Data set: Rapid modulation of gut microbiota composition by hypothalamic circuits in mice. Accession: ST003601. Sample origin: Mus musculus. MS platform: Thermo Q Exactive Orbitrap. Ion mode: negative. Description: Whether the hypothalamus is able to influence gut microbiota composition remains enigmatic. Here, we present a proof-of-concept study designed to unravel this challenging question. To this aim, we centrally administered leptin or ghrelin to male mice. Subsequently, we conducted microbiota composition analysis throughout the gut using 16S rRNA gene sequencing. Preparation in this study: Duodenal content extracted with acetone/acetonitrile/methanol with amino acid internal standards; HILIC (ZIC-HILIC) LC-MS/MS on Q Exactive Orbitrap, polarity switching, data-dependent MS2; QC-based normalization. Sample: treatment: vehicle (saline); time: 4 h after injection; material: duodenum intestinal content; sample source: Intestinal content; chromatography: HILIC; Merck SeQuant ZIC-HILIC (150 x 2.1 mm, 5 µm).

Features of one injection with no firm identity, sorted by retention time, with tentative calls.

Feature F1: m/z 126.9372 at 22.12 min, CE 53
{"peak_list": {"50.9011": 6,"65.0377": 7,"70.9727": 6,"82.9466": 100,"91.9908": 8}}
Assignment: Reads as inorganic or metal-containing ion. A better scan would help confirm this. Estimated probability 0.78.

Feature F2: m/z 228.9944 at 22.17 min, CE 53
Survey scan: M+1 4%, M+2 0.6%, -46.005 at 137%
{"peak_list": {"68.9959": [100, "CF3-"],"112.9871": 28,"182.9896": [7, "C3HF6O2-"]}}
Assignment: Tentative composition C4H3F6O4-. Estimated probability 0.84.

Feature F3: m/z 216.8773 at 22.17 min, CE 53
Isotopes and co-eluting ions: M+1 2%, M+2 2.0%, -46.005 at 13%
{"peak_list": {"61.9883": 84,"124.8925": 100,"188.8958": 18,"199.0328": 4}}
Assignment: Reads as inorganic or metal-containing ion. Estimated probability 0.80.

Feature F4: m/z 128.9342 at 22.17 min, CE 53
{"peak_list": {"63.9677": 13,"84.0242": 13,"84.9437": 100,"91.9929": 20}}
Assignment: Reads as inorganic or metal-containing ion. Estimated probability 0.65.

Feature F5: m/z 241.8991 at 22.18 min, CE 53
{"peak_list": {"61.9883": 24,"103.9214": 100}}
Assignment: Reads as inorganic or metal-containing ion. Estimated probability 0.80.

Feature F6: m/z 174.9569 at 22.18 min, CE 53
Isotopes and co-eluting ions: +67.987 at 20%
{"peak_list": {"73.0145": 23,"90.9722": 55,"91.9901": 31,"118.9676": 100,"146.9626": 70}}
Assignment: Reads as inorganic or metal-containing ion. A better scan would help confirm this. Estimated probability 0.78.

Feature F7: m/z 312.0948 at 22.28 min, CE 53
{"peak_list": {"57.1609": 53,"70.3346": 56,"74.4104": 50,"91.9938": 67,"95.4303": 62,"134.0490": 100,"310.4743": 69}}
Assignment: [M+HCOO]- of C10H13N5O4; probably Adenosine, Nc1ncnc2c1ncn2C1OC(CO)C(O)C1O or a near isomer. Some main peaks are unassigned, so the spectrum may be mixed.

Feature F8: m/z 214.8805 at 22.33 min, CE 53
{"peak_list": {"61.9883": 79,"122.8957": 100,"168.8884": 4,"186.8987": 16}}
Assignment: Reads as inorganic or metal-containing ion. Estimated probability 0.80.

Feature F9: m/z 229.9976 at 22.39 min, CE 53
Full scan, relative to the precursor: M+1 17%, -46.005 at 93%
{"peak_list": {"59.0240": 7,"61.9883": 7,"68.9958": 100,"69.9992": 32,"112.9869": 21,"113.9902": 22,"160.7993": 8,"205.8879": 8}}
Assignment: Tentative composition C4H3F6O4-. What was isolated is the M+1 isotope of that ion. Estimated probability 0.70.

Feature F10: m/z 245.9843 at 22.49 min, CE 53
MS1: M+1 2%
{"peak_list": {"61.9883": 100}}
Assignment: Candidate ion formulas, none certain: C4H9NO7PS- (score 0.62, explains 62%).

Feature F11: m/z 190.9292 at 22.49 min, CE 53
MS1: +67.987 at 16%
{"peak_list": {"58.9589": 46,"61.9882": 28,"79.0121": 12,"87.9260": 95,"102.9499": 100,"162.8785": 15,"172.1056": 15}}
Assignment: Reads as inorganic or metal-containing ion. Estimated probability 0.80.

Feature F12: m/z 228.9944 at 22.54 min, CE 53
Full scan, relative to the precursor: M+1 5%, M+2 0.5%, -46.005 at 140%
{"peak_list": {"68.9958": [100, "CF3-"],"112.9870": 28,"182.9896": [7, "C3HF6O2-"]}}
Assignment: Tentative composition C4H3F6O4-. Estimated probability 0.84.

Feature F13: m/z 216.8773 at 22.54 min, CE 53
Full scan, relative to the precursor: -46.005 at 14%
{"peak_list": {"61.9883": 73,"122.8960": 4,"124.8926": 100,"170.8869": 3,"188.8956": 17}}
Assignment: Reads as inorganic or metal-containing ion. Estimated probability 0.80.

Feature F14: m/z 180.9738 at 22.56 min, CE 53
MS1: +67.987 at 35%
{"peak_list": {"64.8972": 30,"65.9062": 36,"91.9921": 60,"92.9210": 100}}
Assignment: Reads as inorganic or metal-containing ion. Estimated probability 0.65.

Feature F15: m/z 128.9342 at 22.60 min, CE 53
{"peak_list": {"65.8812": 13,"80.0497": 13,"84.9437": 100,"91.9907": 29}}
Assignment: Reads as inorganic or metal-containing ion. Estimated probability 0.65.

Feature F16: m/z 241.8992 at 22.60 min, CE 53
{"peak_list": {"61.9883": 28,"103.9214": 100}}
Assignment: Reads as inorganic or metal-containing ion. Estimated probability 0.80.

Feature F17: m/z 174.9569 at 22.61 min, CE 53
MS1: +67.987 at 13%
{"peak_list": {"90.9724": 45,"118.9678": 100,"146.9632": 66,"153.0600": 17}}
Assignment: Reads as calcium adduct ion (CaC3H3O6-). Estimated probability 0.89.

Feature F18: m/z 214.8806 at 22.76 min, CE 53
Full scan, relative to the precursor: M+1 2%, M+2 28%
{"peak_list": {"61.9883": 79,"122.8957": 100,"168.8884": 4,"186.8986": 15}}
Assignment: Reads as inorganic or metal-containing ion. Estimated probability 0.80.

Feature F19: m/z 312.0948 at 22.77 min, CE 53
{"peak_list": {"65.9687": 38,"72.9185": 47,"91.9907": 85,"134.0485": [100, "C7H6N2O-•"]}}
Assignment: [M+HCOO]- of C10H13N5O4; a weak lead is Adenosine, Nc1ncnc2c1ncn2C1OC(CO)C(O)C1O or something close to it. Estimated probability 0.52.
Ranked candidates for C10H13N5O4 [M+HCOO]-: 0.41 Adenosine, Nc1ncnc2c1ncn2C1OC(CO)C(O)C1O | 0.59 something else

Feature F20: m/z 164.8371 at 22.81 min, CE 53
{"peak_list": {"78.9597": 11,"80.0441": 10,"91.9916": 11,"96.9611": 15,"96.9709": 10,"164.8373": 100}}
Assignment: Reads as inorganic or metal-containing ion. Estimated probability 0.65.

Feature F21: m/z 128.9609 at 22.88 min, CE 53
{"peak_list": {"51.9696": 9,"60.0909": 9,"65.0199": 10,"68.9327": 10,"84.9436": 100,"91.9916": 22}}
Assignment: Reads as inorganic or metal-containing ion. A better scan would help confirm this. Estimated probability 0.78. The spectrum may be mixed.

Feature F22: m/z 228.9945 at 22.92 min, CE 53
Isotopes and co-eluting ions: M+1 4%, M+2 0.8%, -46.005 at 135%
{"peak_list": {"68.9958": [100, "CF3-"],"112.9870": 28,"182.9895": [8, "C3HF6O2-"]}}
Assignment: Tentative composition C4H3F6O4-. Estimated probability 0.84.

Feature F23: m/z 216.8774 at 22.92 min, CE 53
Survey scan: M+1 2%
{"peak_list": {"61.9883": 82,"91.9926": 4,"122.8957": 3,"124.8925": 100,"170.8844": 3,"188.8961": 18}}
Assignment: Reads as inorganic or metal-containing ion. Estimated probability 0.80.

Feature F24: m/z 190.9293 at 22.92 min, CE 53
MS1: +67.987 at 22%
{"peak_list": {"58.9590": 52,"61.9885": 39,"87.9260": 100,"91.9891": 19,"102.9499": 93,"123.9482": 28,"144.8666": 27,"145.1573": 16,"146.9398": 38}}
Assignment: Reads as inorganic or metal-containing ion. Estimated probability 0.80.

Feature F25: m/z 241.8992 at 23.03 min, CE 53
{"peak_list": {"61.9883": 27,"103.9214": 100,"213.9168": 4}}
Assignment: Reads as inorganic or metal-containing ion. Estimated probability 0.80.
